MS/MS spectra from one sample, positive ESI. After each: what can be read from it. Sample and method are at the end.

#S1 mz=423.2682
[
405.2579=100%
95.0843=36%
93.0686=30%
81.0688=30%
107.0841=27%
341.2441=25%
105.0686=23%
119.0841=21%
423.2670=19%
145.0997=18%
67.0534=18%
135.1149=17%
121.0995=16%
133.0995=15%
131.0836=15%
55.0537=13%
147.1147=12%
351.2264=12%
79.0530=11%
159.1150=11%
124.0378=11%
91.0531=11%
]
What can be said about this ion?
Precursor loses H2O to 405.2579. Low-mass fragments fit 55.0537 C4H7+. RT 347 s.

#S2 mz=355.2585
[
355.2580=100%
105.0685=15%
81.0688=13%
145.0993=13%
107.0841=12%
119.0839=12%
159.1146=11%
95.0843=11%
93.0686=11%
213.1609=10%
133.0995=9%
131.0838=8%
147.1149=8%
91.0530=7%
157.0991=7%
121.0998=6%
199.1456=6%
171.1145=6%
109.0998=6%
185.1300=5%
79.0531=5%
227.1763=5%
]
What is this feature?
Unknown. RT 337 s.

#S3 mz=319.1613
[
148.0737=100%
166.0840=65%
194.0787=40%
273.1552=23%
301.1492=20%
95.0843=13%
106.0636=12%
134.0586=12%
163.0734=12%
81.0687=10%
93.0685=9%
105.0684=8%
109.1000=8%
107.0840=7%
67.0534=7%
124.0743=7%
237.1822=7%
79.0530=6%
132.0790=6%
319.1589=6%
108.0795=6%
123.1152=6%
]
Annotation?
Precursor loses H2O to 301.1492, CH2O2 to 273.1552. Tentative formulas, best first: C12H23N4O6+ (score 0.24, explains 86%). RT 335 s.

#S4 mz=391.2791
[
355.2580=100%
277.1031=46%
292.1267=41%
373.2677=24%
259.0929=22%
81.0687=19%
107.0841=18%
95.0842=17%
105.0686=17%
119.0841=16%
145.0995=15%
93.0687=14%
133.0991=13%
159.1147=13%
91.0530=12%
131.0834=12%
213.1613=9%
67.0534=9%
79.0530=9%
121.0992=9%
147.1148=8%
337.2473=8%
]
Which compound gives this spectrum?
Precursor loses H2O to 373.2677, 2 H2O to 355.2580. RT 335 s.

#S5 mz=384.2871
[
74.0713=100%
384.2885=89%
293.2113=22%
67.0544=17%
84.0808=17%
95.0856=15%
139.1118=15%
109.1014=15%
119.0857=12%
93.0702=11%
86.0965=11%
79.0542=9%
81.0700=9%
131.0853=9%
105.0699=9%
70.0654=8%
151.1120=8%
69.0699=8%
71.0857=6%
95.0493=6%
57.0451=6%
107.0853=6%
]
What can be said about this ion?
Low-mass fragments fit 119.0857 C9H11+, 109.1014 C8H13+, 107.0853 C8H11+, 105.0699 C8H9+, 95.0856 C7H11+, 93.0702 C7H9+, 86.0965 C5H12N+, 84.0808 C5H10N+, 81.0700 C6H9+, 79.0542 C6H7+, 74.0713 C2H8N3+, 71.0857 C5H11+, 70.0654 C4H8N+, 69.0699 C5H9+, 67.0544 C5H7+, 57.0451 C2H5N2+. Tentative formulas, best first: C20H38N3O4+ (score 0.24, explains 100%). RT 312 s.

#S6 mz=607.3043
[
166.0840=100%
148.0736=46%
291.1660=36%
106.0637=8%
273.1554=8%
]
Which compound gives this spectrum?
Tentative formulas, best first: C34H43N2O8+ (score 0.08, explains 95%). RT 329 s.

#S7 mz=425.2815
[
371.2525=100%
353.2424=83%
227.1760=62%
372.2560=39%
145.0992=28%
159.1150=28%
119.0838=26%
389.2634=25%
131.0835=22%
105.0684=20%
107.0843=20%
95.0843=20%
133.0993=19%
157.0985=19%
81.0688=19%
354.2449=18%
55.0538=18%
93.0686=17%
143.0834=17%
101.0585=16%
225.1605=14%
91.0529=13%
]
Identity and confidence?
Low-mass fragments fit 55.0538 C4H7+. RT 331 s.

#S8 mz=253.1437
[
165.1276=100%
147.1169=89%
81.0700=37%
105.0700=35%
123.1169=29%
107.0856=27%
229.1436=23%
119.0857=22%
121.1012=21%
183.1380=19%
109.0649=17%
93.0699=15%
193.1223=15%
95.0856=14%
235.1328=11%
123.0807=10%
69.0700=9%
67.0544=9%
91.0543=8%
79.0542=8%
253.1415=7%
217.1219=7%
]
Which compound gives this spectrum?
The ion is C14H21O4+. This scan alone may not settle the call. Confidence 0.92. RT 288 s.
Peak assignments: 67.0544 = C5H7+ (C9H14O4 lost); 69.0700 = C5H9+ (C9H12O4 lost); 79.0542 = C6H7+ (C8H14O4 lost); 81.0700 = C6H9+ (C8H12O4 lost); 91.0543 = C7H7+ (C7H14O4 lost); 93.0699 = C7H9+ (C7H12O4 lost); 95.0856 = C7H11+ (C7H10O4 lost); 105.0700 = C8H9+ (C6H12O4 lost); 107.0856 = C8H11+ (C6H10O4 lost); 109.0649 = C7H9O+ (C7H12O3 lost); 119.0857 = C9H11+ (C5H10O4 lost); 121.1012 = C9H13+ (C5H8O4 lost); 123.0807 = C8H11O+ (C6H10O3 lost); 123.1169 = C9H15+ (C5H6O4 lost); 147.1169 = C11H15+ (C3H6O4 lost); 165.1276 = C11H17O+ (C3H4O3 lost); 183.1380 = C11H19O2+ (C3H2O2 lost); 193.1223 = C12H17O2+ (C2H4O2 lost); 217.1219 = C14H17O2+ (2 H2O lost); 235.1328 = C14H19O3+ (H2O lost); 253.1415 = precursor

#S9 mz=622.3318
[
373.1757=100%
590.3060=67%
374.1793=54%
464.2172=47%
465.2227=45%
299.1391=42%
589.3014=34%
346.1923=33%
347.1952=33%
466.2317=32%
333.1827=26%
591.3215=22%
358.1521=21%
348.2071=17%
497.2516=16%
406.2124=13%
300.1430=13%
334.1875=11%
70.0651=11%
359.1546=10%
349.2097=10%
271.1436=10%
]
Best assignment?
Precursor loses CH4O to 590.3060. Low-mass fragments fit 70.0651 C4H8N+. RT 294 s.

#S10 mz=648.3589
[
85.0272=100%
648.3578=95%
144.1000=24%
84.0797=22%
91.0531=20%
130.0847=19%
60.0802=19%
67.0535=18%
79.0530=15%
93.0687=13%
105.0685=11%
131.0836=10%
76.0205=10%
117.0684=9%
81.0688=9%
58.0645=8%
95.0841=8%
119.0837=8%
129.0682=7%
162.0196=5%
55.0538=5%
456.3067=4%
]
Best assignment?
Low-mass fragments fit 84.0797 C5H10N+, 60.0802 C3H10N+, 58.0645 C3H8N+, 55.0538 C4H7+. RT 339 s.

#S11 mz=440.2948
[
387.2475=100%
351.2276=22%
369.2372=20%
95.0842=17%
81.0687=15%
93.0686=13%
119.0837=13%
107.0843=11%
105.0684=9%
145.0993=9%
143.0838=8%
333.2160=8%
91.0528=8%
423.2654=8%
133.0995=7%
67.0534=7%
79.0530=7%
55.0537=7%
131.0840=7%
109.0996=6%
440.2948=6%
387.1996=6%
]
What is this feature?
Low-mass fragments fit 55.0537 C4H7+. RT 333 s.

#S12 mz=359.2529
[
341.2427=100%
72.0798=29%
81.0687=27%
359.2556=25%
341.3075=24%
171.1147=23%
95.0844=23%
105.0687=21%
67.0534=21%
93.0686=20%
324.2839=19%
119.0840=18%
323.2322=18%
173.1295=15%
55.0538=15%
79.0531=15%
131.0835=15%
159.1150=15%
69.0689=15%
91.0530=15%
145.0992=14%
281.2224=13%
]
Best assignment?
Precursor loses H2O to 341.2427, 2 H2O to 323.2322. Tentative formulas, best first: C18H35N2O5+ (score 0.62, explains 68%). If right, neutral C18H34N2O5, [M+H]+. Assuming C18H35N2O5+: fragment formulas: 341.2427 C18H33N2O4+, 323.2322 C18H31N2O3+, 281.2224 C16H29N2O2+, 173.1295 C8H17N2O2+, 105.0687 C8H9+, 95.0844 C7H11+, 93.0686 C7H9+, 91.0530 C7H7+, 81.0687 C6H9+, 79.0531 C6H7+, 72.0798 C4H10N+, 69.0689 C5H9+, 67.0534 C5H7+, 55.0538 C4H7+. RT 341 s.

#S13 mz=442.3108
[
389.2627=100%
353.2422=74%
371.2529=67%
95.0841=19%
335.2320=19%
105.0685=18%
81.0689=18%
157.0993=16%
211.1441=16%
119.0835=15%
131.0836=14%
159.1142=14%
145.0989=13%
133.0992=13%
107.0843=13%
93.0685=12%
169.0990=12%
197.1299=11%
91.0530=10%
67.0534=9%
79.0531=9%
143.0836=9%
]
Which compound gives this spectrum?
Unassigned. RT 329 s.

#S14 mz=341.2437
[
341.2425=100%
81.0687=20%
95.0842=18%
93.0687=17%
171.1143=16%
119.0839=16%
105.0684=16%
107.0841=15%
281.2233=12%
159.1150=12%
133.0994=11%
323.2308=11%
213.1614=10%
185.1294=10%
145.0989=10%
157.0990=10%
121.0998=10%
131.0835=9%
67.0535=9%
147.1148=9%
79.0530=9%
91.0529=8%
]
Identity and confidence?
Ion formula probably C18H33N2O4+. The call may need more than this one scan. Confidence 0.58. RT 340 s.
Peak assignments: 67.0535 = C5H7+; 79.0530 = C6H7+; 81.0687 = C6H9+; 91.0529 = C7H7+; 93.0687 = C7H9+; 95.0842 = C7H11+; 171.1143 = C8H15N2O2+ (C10H18O2 lost); 185.1294 = C9H17N2O2+ (C9H16O2 lost); 213.1614 = C11H21N2O2+ (C7H12O2 lost); 281.2233 = C16H29N2O2+ (C2H4O2 lost); 323.2308 = C18H31N2O3+ (H2O lost); 341.2425 = precursor

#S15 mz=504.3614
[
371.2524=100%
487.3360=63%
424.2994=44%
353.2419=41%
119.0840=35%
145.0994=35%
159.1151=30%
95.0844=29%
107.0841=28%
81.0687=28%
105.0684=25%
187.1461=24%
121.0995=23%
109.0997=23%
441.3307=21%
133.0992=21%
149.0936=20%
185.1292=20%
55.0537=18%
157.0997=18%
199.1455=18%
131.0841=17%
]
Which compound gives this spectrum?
Precursor loses NH3 to 487.3360. Low-mass fragments fit 55.0537 C4H7+. RT 343 s.

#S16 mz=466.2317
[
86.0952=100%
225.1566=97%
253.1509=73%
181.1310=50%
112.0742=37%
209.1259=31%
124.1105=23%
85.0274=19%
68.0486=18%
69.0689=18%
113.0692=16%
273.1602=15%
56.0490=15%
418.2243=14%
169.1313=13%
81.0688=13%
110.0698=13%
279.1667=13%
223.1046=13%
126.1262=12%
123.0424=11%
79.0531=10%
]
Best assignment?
Low-mass fragments fit 86.0952 C5H12N+, 69.0689 C5H9+, 56.0490 C3H6N+. RT 335 s.

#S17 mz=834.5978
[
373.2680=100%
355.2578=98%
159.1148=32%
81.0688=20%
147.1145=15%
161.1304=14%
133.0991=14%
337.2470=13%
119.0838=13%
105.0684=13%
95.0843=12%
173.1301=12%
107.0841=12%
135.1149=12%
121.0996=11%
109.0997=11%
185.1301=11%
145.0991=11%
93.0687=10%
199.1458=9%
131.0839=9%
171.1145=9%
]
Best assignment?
No confident match or formula. RT 334 s.

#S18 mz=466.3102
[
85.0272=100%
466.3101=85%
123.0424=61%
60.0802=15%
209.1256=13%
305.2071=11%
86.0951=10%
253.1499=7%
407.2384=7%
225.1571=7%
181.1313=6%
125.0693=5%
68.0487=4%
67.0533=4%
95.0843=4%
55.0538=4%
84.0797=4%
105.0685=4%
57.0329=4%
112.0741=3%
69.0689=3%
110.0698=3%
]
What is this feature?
Low-mass fragments fit 86.0951 C5H12N+, 60.0802 C3H10N+. RT 337 s.

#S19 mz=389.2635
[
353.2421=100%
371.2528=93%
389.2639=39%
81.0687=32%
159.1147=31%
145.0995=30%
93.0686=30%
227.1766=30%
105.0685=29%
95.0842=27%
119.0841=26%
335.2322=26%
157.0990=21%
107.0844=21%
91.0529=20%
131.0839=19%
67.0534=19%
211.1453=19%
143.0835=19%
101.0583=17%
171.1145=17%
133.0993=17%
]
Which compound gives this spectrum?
Precursor loses H2O to 371.2528, 2 H2O to 353.2421, 3 H2O to 335.2322. RT 330 s.

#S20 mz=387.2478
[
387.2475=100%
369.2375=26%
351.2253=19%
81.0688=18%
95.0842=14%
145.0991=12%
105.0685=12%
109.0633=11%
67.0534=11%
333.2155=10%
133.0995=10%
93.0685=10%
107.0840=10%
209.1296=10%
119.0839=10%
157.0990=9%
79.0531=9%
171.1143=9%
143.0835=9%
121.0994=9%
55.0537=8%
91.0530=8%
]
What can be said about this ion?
Precursor loses H2O to 369.2375, 2 H2O to 351.2253, 3 H2O to 333.2155. Low-mass fragments fit 55.0537 C4H7+. RT 333 s.

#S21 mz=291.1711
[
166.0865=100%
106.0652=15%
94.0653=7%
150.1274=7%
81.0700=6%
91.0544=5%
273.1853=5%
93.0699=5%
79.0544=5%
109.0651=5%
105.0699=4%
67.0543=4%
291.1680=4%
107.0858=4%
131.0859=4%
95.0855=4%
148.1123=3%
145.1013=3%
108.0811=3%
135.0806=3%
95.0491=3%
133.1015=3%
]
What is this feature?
Likely formula C16H22N2O3 ([M+H]+, ion C16H23N2O3+). This scan alone may not settle the call. Confidence 0.74. RT 296 s.
Peak assignments: 67.0543 = C5H7+; 79.0544 = C6H7+; 81.0700 = C6H9+; 91.0544 = C7H7+; 93.0699 = C7H9+ (C9H14N2O3 lost); 94.0653 = C6H8N+ (C10H15NO3 lost); 105.0699 = C8H9+ (C8H14N2O3 lost); 106.0652 = C7H8N+ (C9H15NO3 lost); 109.0651 = C7H9O+ (C9H14N2O2 lost); 150.1274 = C10H16N+ (C6H7NO3 lost); 166.0865 = C9H12NO2+ (C7H11NO lost); 291.1680 = precursor

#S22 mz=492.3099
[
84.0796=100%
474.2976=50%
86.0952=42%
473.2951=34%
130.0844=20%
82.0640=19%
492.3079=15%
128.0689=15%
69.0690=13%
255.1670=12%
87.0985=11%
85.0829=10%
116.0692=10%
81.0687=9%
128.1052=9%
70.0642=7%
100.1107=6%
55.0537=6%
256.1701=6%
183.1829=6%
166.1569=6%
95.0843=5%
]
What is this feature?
Precursor loses H2O to 474.2976. Low-mass fragments fit 100.1107 C6H14N+, 86.0952 C5H12N+, 84.0796 C5H10N+, 70.0642 C4H8N+, 69.0690 C5H9+, 55.0537 C4H7+. RT 339 s.

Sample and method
Organism or sample type: Mus musculus
Mass spectrometer: Q Exactive
Method: Q Exactive
Strain: C57BL/6J
Material: feces
Project: Hyperglycemic Gut Antibiotic Resilience
